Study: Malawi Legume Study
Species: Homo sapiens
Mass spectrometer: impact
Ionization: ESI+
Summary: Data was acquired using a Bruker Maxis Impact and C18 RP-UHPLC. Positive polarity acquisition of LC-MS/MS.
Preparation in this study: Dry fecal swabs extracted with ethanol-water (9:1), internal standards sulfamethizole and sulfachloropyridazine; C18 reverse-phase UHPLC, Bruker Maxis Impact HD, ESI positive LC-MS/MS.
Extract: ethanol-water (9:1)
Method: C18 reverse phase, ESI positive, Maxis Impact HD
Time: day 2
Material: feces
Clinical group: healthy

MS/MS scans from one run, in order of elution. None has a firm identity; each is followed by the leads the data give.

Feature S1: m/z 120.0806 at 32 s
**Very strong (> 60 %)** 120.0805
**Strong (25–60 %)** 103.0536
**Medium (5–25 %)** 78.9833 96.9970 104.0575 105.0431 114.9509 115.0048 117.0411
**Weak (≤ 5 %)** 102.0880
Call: Best ion formula, uncertain: C8H10N+.

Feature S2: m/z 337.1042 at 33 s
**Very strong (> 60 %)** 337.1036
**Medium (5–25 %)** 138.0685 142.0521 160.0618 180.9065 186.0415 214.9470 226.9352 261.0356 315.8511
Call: Best ion formula, uncertain: C18H18NaO5+. This ion alone may not settle the call.

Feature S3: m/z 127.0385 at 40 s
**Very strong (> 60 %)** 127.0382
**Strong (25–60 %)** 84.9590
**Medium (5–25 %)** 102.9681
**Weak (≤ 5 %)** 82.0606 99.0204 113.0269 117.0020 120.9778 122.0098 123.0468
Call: Best ion formula, uncertain: C6H7O3+. A better scan would help confirm this.

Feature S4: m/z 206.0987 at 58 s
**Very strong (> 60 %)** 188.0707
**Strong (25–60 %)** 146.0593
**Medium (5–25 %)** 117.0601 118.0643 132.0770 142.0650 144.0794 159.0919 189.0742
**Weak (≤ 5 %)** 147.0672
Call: Fragments with one fitting formula: 118.0643 C8H8N+. Formula: undetermined. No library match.

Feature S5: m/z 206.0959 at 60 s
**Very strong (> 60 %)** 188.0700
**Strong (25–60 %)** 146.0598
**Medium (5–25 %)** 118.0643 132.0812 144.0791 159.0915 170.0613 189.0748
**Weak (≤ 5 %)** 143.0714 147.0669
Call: Formula: undetermined. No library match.

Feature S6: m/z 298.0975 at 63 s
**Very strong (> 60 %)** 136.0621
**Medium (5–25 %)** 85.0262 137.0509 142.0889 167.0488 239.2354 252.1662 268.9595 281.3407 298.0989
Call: [M+H]+ of C11H15N5O3S; best candidate, uncertain: 5'-methylthioadenosine, CSCC1OC(n2cnc3c(N)ncnc32)C(O)C1O. A better scan would help confirm this. Confidence 0.61.
Peak assignments: 136.0621: C5H6N5+ | 167.0488: C4H11N2O3S+ | 298.0989: C11H16N5O3S+ precursor
Ranked candidates for C11H15N5O3S [M+H]+: 5'-methylthioadenosine, CSCC1OC(n2cnc3c(N)ncnc32)C(O)C1O, p=0.61 | CSC1C(O)C(CO)OC1n1cnc2c(N)ncnc21, p=0.04 | CC1(n2cnc3c(N)ncnc32)OC(CO)C(O)C1S, p=0.04 | other, p=0.31

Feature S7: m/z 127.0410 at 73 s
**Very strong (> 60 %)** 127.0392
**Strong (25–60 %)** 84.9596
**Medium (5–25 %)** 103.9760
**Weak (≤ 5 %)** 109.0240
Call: Reads as inorganic or metal-containing ion. A better scan would help confirm this. Confidence 0.76.

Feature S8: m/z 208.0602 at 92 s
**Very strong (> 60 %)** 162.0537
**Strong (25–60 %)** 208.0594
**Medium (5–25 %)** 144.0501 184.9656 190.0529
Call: Ion C10H10NO4+, likely [M+H]+ of C10H9NO4; structure open. A better scan would help confirm this. Confidence 0.92.
Peak assignments: 162.0537: C9H8NO2+ | 208.0594: C10H10NO4+ precursor
